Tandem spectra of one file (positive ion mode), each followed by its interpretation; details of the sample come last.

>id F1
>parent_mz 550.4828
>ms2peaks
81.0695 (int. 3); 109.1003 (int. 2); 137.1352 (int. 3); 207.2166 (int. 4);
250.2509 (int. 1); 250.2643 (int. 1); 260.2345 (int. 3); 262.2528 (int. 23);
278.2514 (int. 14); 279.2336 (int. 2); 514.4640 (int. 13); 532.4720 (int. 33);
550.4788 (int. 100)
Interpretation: Tentative composition C34H64NO4+. Observed at 10.4 min.
Fragment ions: 81.0695: C6H9+; 109.1003: C8H13+; 250.2509: C17H32N+; 262.2528: C18H32N+; 279.2336: C18H31O2+; 514.4640: C34H60NO2+; 532.4720: C34H62NO3+; 550.4788: C34H64NO4+ (precursor)

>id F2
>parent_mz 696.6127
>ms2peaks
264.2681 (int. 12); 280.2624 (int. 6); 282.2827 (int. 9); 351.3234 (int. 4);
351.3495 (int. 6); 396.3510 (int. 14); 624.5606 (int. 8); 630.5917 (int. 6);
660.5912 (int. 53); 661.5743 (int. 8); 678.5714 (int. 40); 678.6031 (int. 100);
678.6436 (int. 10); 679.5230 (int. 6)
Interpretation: Tentative composition C42H82NO6+. Observed at 10.4 min.
Fragment ions: 264.2681: C18H34N+; 280.2624: C18H34NO+; 351.3234: C23H43O2+; 396.3510: C24H46NO3+; 624.5606: C38H74NO5+; 660.5912: C42H78NO4+; 661.5743: C42H77O5+; 678.6031: C42H80NO5+

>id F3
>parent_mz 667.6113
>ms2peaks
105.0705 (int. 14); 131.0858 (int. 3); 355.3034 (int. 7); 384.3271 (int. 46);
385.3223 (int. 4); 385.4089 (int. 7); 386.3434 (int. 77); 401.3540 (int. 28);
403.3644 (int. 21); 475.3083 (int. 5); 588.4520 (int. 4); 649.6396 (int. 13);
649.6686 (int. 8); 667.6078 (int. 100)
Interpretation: C44H79N2O2+; most likely C44H78N2O2 as [M+H]+. No structure assigned. Observed at 10.4 min.
Ranked candidates for C44H78N2O2 [M+H]+: CCCCCCCCC=CCCCCCCCC(=O)NCc1cccc(CNC(=O)CCCCCCCCCCCCCCCCC)c1 (in silico): 0.11; CCCCCCCCC=CCCCCCCCC(=O)NCc1ccc(CNC(=O)CCCCCCCCCCCCCCCCC)cc1 (in silico): 0.06; something else: 0.83
Fragment ions: 105.0705: C8H9+; 131.0858: C10H11+; 384.3271: C26H42NO+; 385.3223: C25H41N2O+; 386.3434: C26H44NO+; 401.3540: C26H45N2O+; 667.6078: C44H79N2O2+ (precursor)

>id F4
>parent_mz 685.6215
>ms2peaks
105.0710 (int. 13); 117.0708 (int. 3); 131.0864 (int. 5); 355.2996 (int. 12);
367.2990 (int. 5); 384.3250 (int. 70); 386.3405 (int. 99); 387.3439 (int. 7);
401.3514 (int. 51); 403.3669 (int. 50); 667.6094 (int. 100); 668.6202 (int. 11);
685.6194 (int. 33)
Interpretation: Tentative composition C44H81N2O3+. Observed at 10.4 min.
Ranked candidates for C44H80N2O3 [M+H]+: CCCCCCCCCCCCCCCCCC(=O)NCc1cccc(CNC(=O)CCCCCCCCCCC(O)CCCCCC)c1: 0.26; something else: 0.74
Fragment ions: 105.0710: C8H9+; 131.0864: C10H11+; 355.2996: C25H39O+; 384.3250: C26H42NO+; 386.3405: C26H44NO+; 401.3514: C26H45N2O+; 403.3669: C26H47N2O+; 667.6094: C44H79N2O2+; 685.6194: C44H81N2O3+ (precursor)

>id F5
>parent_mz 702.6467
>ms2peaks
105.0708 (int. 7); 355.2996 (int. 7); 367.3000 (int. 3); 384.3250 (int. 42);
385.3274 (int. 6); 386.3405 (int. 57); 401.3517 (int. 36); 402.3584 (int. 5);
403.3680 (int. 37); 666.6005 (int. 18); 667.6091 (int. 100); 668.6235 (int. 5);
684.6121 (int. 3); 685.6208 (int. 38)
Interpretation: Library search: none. Candidate ion formulas, none certain: C44H84N3O3+ (score 0.13, explains 98%). Mass differences fit NH3 to 685.6208, H2O + NH3 to 667.6091. By mass alone: 105.0708 C8H9+. Observed at 10.4 min.

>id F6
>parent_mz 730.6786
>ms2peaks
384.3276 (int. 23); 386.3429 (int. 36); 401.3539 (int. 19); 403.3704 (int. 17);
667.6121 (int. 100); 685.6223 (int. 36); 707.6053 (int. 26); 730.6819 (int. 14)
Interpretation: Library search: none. Candidate ion formulas, none certain: C46H88N3O3+ (score 0.44, explains 90%). Mass differences fit C2H7N to 685.6223. Observed at 10.4 min.

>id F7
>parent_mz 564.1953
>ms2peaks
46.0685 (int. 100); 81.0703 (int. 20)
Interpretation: Reads as siloxane background ion. A better scan would help confirm this. Observed at 10.4 min.

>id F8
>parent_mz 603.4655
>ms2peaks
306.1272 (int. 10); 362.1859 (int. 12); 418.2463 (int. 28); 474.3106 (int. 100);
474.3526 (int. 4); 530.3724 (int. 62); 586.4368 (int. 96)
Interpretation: Tentative composition C36H64N2O3P+. Another ion of the same compound would help confirm this. Observed at 10.4 min.
Fragment ions: 362.1859: C20H29NO3P+; 474.3106: C28H45NO3P+; 530.3724: C32H53NO3P+; 586.4368: C36H61NO3P+

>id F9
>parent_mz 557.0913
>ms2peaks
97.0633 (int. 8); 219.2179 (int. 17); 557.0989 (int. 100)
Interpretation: Reads as siloxane background ion. A better scan would help confirm this. Observed at 10.5 min.

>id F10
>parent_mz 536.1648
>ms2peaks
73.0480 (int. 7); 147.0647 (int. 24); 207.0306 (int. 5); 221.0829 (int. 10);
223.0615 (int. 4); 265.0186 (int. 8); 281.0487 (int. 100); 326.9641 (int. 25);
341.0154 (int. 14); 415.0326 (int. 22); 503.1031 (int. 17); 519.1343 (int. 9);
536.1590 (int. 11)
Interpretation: Reads as siloxane background ion. Observed at 10.5 min.

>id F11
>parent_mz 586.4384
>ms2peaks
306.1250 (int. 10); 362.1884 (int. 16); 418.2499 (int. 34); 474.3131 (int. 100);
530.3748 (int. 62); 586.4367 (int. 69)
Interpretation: C36H61NO3P+; most likely C36H60NO3P as [M+H]+. No structure assigned. Class: Benzene and substituted derivatives. Observed at 10.5 min.
Ranked candidates for C36H60NO3P [M+H]+: CCCCN(CCCC)P(=O)(Oc1ccc(C(C)(C)C)cc1C(C)(C)C)Oc1ccc(C(C)(C)C)cc1C(C)(C)C (in silico): 0.11; CC(C)(C)c1cc(C(C)(C)C)c(OP(N)(=O)Oc2c(C(C)(C)C)cc(C(C)(C)C)cc2C(C)(C)C)c(C(C)(C)C)c1 (in silico): 0.03; something else: 0.86
Fragment ions: 306.1250: C16H21NO3P+; 362.1884: C20H29NO3P+; 418.2499: C24H37NO3P+; 474.3131: C28H45NO3P+; 530.3748: C32H53NO3P+; 586.4367: C36H61NO3P+ (precursor)

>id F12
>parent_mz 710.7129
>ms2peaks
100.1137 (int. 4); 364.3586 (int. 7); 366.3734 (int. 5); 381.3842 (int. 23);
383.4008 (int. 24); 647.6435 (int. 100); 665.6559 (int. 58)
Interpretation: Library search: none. Candidate ion formulas, none certain: C49H92NO+ (score 0.26, explains 63%). Mass differences fit C2H7N to 665.6559. Observed at 10.5 min.

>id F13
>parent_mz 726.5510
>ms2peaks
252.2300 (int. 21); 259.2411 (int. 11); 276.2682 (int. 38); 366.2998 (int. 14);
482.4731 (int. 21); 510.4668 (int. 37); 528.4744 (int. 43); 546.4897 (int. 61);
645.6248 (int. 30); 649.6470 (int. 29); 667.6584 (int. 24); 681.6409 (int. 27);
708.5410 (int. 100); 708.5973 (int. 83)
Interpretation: C41H76NO9+; most likely C41H75NO9 as [M+H]+. No structure assigned. Observed at 10.5 min.
Fragment ions: 252.2300: C16H30NO+; 259.2411: C19H31+; 276.2682: C19H34N+; 366.2998: C22H40NO3+; 482.4731: C34H60N+; 546.4897: C35H64NO3+; 708.5410: C41H74NO8+

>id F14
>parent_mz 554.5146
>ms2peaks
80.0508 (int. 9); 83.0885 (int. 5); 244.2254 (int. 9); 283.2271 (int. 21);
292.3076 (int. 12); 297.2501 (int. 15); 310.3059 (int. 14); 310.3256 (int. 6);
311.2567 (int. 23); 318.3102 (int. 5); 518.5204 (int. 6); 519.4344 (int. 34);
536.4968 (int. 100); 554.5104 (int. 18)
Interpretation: Tentative composition C34H68NO4+. A better scan would help confirm this. Observed at 10.5 min.

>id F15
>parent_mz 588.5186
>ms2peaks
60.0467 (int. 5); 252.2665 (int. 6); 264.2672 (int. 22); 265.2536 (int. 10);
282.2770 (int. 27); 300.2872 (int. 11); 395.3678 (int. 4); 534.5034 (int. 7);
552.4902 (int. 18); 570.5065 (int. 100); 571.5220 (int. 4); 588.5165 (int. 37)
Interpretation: A weak lead: Cer 34:0;O5, C34H69NO6, [M+H]+. Observed at 10.5 min.
Fragment ions: 252.2665: C17H34N+; 264.2672: C18H34N+; 265.2536: C18H33O+; 282.2770: C18H36NO+; 300.2872: C18H38NO2+; 570.5065: C34H68NO5+; 588.5165: C34H70NO6+ (precursor)

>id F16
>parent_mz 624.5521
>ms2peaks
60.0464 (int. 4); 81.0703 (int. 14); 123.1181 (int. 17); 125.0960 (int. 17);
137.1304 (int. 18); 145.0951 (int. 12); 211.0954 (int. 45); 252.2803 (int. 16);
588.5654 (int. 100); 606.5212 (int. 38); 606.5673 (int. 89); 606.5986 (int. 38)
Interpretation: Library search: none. Formula: undetermined. By mass alone: 123.1181 C9H15+, 81.0703 C6H9+. Observed at 10.5 min.

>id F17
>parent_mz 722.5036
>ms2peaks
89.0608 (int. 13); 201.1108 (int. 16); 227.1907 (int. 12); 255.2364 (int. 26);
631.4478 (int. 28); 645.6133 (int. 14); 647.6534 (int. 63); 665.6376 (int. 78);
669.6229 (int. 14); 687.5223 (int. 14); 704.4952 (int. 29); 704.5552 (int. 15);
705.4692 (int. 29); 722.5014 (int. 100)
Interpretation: Tentative composition C37H72NO12+. The call may need more than this one scan. Observed at 10.5 min.

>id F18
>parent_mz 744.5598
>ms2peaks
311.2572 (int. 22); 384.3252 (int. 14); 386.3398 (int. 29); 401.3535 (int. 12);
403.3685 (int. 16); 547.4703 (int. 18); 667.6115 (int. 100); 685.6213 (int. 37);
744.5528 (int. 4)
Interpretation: Tentative composition C41H78NO10+. Another ion of the same compound would help confirm this. Much of the strong signal is not assigned to this ion. Observed at 10.5 min.

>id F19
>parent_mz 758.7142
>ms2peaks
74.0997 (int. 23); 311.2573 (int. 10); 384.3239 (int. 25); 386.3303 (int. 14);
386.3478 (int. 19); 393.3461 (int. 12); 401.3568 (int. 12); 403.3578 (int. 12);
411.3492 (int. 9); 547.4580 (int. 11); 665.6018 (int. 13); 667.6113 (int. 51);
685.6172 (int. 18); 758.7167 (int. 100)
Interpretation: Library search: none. Formula: undetermined. Observed at 10.5 min.

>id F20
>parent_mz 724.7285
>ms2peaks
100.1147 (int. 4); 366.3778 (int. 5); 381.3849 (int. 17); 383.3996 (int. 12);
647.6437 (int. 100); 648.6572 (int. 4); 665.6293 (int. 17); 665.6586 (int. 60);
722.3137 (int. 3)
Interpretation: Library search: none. Candidate ion formulas, none certain: C50H94NO+ (score 0.21, explains 50%). Mass differences fit C3H9N to 665.6586. Observed at 10.5 min.

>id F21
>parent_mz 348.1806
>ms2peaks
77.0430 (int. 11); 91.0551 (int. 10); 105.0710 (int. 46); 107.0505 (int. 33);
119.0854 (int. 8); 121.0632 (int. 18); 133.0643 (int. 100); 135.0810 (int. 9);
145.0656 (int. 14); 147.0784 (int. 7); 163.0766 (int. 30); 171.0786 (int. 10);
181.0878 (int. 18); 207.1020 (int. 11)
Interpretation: C19H26NO5+; most likely C19H22O5 as [M+NH4]+. No structure assigned. Observed at 10.6 min.
Ranked candidates for C19H22O5 [M+NH4]+: OCC(O)COc1ccc(Cc2ccc(OCC3CO3)cc2)cc1: 0.14; OCC(O)COc1ccccc1Cc1ccccc1OCC1CO1: 0.06; OCC(O)COc1ccccc1Cc1ccc(OCC2CO2)cc1: 0.05; something else: 0.75
Fragment ions: 91.0551: C7H7+; 105.0710: C8H9+; 107.0505: C7H7O+; 119.0854: C9H11+; 133.0643: C9H9O+; 135.0810: C9H11O+; 145.0656: C10H9O+; 163.0766: C10H11O2+; 181.0878: C10H13O3+; 207.1020: C12H15O3+

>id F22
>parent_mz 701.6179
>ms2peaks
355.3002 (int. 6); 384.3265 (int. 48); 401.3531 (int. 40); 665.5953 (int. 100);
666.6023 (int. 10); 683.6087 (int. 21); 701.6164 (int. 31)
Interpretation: [M+H]+ of C44H80N2O4; a weak lead is CCCCCCC(O)CCCCCCCCCCC(=O)NCc1cccc(CNC(=O)CCCCCCCCCCC(O)CCCCCC)c1 or something close to it. Class: Fatty Acyls. Observed at 10.6 min.
Ranked candidates for C44H80N2O4 [M+H]+: CCCCCCC(O)CCCCCCCCCCC(=O)NCc1cccc(CNC(=O)CCCCCCCCCCC(O)CCCCCC)c1: 0.55; CCCCCCC(O)CCCCCCCCCCC(=O)NCc1ccc(CNC(=O)CCCCCCCCCCC(O)CCCCCC)cc1: 0.05; something else: 0.40
Fragment ions: 355.3002: C25H39O+; 384.3265: C26H42NO+; 401.3531: C26H45N2O+; 665.5953: C44H77N2O2+; 683.6087: C44H79N2O3+; 701.6164: C44H81N2O4+ (precursor)

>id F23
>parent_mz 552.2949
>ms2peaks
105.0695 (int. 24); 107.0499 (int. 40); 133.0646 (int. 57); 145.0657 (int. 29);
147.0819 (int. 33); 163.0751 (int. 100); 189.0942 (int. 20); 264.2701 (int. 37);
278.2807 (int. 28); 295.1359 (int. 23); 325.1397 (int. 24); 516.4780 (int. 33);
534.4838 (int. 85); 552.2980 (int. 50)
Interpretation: Tentative composition C32H42NO7+. A better scan would help confirm this. Observed at 10.6 min.
Fragment ions: 105.0695: C8H9+; 107.0499: C7H7O+; 133.0646: C9H9O+; 145.0657: C10H9O+; 147.0819: C10H11O+; 163.0751: C10H11O2+; 264.2701: C18H34N+; 552.2980: C32H42NO7+ (precursor)

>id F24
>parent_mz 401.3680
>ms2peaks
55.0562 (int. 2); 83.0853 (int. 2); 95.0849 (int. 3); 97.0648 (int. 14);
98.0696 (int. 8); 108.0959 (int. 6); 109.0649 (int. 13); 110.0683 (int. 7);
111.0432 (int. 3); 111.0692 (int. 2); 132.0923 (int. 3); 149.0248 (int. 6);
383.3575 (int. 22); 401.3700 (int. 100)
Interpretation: Tentative composition C28H47O+. What was isolated is the M+2 isotope of that ion. Observed at 10.6 min.

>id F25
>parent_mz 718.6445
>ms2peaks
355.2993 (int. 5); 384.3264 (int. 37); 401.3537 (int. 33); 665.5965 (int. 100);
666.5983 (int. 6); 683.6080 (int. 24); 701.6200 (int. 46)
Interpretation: C44H84N3O4+; most likely C44H80N2O4 as [M+NH4]+. No structure assigned. Observed at 10.6 min.
Ranked candidates for C44H80N2O4 [M+NH4]+: CCCCCCC(O)CCCCCCCCCCC(=O)NCc1cccc(CNC(=O)CCCCCCCCCCC(O)CCCCCC)c1: 0.30; CCCCCCC(O)CCCCCCCCCCC(=O)NCc1ccc(CNC(=O)CCCCCCCCCCC(O)CCCCCC)cc1: 0.08; something else: 0.62
Fragment ions: 384.3264: C26H42NO+; 401.3537: C26H45N2O+; 665.5965: C44H77N2O2+; 683.6080: C44H79N2O3+; 701.6200: C44H81N2O4+

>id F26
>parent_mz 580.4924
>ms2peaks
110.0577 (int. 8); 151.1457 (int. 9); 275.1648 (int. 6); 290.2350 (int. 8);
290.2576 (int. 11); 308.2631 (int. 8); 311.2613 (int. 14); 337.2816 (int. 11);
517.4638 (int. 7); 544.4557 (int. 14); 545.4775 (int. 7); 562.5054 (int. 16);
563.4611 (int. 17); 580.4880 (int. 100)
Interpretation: Tentative composition C35H66NO5+. Observed at 10.6 min.

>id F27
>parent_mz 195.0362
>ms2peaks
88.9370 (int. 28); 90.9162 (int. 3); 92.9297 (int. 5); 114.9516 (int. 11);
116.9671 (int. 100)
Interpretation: Reads as inorganic or metal-containing ion. Observed at 10.7 min.

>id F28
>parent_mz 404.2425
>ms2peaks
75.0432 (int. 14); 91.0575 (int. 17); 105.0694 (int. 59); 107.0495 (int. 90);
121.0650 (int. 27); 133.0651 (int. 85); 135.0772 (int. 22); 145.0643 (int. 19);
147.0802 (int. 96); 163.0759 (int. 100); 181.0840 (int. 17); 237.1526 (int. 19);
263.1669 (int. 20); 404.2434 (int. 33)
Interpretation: C23H34NO5+; most likely C23H33NO5 as [M+H]+. No structure assigned. Observed at 10.7 min.
Fragment ions: 75.0432: C3H7O2+; 105.0694: C8H9+; 107.0495: C7H7O+; 121.0650: C8H9O+; 133.0651: C9H9O+; 145.0643: C10H9O+; 147.0802: C10H11O+; 163.0759: C10H11O2+; 263.1669: C16H23O3+; 404.2434: C23H34NO5+ (precursor)

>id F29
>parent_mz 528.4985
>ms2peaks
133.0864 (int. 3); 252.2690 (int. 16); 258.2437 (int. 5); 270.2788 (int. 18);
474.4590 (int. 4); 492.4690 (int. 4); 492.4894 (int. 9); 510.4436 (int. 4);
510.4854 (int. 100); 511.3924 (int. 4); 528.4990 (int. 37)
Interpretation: A weak lead: Cer 32:0;O3, C32H65NO4, [M+H]+. Observed at 10.7 min.
Fragment ions: 252.2690: C17H34N+; 258.2437: C15H32NO2+; 270.2788: C17H36NO+; 510.4854: C32H64NO3+; 528.4990: C32H66NO4+ (precursor)

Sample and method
MS platform: TripleTOF 5600
Study design: Untargeted metabolomics of soil samples was used to study how soil metabolites change under different nitrogen deposition conditions.
Run type: pooled QC
Method: positive mode, TripleTOF 5600
Data set: Nitrogen deposition soil samples
